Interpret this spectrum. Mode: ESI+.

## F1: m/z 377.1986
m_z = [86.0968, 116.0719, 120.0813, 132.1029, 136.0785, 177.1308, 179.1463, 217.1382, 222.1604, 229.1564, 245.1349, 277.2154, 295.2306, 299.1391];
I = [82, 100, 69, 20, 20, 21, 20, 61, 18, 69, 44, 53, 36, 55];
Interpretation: By mass alone: 120.0813 C8H10N+, 86.0968 C5H12N+. Possible markers: 120.0813 (phenylalanine immonium), 86.0968 (leucine or isoleucine immonium). Elutes at 3.7 min.

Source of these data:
Source: Mus musculus
Mass spectrometer: maXis
Preparation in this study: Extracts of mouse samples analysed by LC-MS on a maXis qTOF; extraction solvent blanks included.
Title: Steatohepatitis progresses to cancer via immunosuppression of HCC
Tags: HCC, NAFLD, NASH
